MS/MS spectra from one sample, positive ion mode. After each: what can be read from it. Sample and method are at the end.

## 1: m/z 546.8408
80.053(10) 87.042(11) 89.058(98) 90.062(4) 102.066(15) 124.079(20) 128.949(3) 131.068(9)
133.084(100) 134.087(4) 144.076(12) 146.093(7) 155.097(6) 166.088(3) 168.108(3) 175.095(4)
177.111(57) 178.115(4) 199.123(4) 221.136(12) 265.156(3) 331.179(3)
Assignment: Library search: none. Formula: undetermined. Small ions: 89.058 C4H9O2+, 87.042 C4H7O2+. Commonly read as 89.058 (polyethylene glycol unit), though other structures fit. Eluted at 4.0 min.

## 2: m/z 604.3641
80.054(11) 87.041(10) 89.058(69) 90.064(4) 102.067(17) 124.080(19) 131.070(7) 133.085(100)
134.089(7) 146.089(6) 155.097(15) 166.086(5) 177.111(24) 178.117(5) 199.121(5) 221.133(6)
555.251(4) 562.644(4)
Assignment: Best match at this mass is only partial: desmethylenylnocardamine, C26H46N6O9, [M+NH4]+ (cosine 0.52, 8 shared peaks). Formula: undetermined. Small ions: 89.058 C4H9O2+. Commonly read as 89.058 (polyethylene glycol unit), though other structures fit. Eluted at 4.1 min.

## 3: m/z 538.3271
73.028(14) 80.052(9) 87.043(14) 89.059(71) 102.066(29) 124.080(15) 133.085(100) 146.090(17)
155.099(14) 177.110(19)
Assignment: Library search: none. Formula: undetermined. Small ions: 89.059 C4H9O2+, 87.043 C4H7O2+, 73.028 C3H5O2+. Commonly read as 89.059 (polyethylene glycol unit), though other structures fit. Eluted at 4.0 min.

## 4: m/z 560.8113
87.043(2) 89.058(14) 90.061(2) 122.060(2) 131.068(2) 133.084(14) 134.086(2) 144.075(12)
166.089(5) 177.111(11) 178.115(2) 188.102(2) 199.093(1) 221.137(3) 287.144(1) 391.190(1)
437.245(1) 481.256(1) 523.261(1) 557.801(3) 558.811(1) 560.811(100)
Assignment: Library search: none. Formula: undetermined. Small ions: 89.058 C4H9O2+, 87.043 C4H7O2+. Commonly read as 89.058 (polyethylene glycol unit), though other structures fit. Eluted at 4.0 min.

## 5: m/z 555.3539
80.053(3) 87.043(8)(C4H7O2+) 89.058(68) 90.062(5) 102.066(14)(C3H8N3O+) 117.088(3) 122.062(4) 124.079(9)
131.068(6) 133.084(100) 134.088(5) 144.076(25)(C5H10N3O2+) 146.092(5) 155.097(10) 166.088(21) 175.094(4)
177.110(54) 178.115(5) 188.101(8)(C7H14N3O3+) 210.112(3) 221.136(13) 265.161(3)
Assignment: Tentative composition C26H47N6O7+. The call may need more than this one scan. Eluted at 4.0 min.

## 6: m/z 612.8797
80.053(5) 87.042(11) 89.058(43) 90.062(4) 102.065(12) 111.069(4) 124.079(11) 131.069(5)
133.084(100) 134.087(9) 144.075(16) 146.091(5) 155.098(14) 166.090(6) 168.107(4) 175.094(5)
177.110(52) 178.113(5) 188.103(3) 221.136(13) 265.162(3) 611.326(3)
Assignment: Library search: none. Formula: undetermined. Small ions: 89.058 C4H9O2+, 87.042 C4H7O2+. Commonly read as 89.058 (polyethylene glycol unit), though other structures fit. Eluted at 4.1 min.

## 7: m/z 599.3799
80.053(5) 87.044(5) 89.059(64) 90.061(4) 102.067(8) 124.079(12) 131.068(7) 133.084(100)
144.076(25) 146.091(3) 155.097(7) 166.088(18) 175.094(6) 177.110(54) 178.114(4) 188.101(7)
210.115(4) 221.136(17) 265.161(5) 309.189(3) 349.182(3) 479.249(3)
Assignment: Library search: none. Formula: undetermined. Small ions: 89.059 C4H9O2+, 87.044 C4H7O2+. Commonly read as 89.059 (polyethylene glycol unit), though other structures fit. Eluted at 4.1 min.

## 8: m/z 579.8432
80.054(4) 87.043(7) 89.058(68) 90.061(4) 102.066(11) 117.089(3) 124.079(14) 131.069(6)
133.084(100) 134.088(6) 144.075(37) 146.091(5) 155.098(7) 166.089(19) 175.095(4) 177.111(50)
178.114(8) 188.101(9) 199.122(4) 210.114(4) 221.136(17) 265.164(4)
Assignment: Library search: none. Formula: undetermined. Small ions: 89.058 C4H9O2+, 87.043 C4H7O2+. Commonly read as 89.058 (polyethylene glycol unit), though other structures fit. Eluted at 4.0 min.

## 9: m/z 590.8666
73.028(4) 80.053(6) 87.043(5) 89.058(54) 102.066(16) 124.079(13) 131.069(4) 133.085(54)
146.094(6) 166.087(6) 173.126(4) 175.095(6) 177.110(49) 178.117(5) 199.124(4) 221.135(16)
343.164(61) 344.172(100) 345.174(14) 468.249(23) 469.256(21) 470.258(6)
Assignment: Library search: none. Formula: undetermined. Small ions: 89.058 C4H9O2+, 87.043 C4H7O2+. Commonly read as 89.058 (polyethylene glycol unit), though other structures fit. Eluted at 4.1 min.

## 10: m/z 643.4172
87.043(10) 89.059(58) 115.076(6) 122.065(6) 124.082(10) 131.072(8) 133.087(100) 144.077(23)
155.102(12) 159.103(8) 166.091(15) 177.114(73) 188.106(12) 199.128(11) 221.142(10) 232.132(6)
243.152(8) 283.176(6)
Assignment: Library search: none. Formula: undetermined. Small ions: 115.076 C6H11O2+, 89.059 C4H9O2+, 87.043 C4H7O2+. Commonly read as 89.059 (polyethylene glycol unit), though other structures fit. Eluted at 4.2 min.

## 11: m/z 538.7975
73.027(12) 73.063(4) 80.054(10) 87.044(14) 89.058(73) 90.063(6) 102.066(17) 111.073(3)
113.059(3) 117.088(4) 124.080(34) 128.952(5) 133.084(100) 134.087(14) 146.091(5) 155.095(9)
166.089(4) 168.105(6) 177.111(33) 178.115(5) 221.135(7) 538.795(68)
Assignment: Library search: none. Formula: undetermined. Small ions: 89.058 C4H9O2+, 87.044 C4H7O2+, 73.027 C3H5O2+. Commonly read as 89.058 (polyethylene glycol unit), though other structures fit. Eluted at 4.0 min.

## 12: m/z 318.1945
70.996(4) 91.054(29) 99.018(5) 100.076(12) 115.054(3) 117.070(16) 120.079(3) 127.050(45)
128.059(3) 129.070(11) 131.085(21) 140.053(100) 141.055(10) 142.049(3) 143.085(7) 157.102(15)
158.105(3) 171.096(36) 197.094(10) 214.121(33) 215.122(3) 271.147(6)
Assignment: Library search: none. Formula: undetermined. Small ions: 143.085 C11H11+, 131.085 C10H11+, 117.070 C9H9+, 100.076 C5H10NO+, 91.054 C7H7+. Commonly read as 91.054 (benzyl or tropylium), though other structures fit. Eluted at 4.2 min.

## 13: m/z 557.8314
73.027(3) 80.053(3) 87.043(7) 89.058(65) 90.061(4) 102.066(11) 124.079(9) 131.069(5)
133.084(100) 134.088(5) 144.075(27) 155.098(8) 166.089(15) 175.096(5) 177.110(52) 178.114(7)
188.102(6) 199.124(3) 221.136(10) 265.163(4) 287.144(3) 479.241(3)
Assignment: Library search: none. Formula: undetermined. Small ions: 89.058 C4H9O2+, 87.043 C4H7O2+. Commonly read as 89.058 (polyethylene glycol unit), though other structures fit. Eluted at 4.0 min.

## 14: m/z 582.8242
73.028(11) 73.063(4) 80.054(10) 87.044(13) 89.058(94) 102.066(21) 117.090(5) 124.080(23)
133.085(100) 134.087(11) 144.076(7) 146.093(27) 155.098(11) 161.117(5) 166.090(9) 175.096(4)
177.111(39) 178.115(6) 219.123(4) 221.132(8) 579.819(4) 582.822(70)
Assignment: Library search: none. Formula: undetermined. Small ions: 89.058 C4H9O2+, 87.044 C4H7O2+, 73.028 C3H5O2+. Commonly read as 89.058 (polyethylene glycol unit), though other structures fit. Eluted at 4.1 min.

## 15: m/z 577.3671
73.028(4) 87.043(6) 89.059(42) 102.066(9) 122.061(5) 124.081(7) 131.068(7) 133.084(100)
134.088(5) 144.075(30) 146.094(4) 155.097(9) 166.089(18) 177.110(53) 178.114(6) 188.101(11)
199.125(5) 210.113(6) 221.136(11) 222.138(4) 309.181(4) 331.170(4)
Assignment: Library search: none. Formula: undetermined. Small ions: 89.059 C4H9O2+, 87.043 C4H7O2+. Commonly read as 89.059 (polyethylene glycol unit), though other structures fit. Eluted at 4.1 min.

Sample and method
Organism: Homo sapiens
Instrument: maXis
Preparation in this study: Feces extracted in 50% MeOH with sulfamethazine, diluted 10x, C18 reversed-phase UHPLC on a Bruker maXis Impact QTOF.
Method: C18 RP-UHPLC, Bruker maXis Impact
Treatment: no buffer
Extract: 50% methanol
Material: feces
Clinical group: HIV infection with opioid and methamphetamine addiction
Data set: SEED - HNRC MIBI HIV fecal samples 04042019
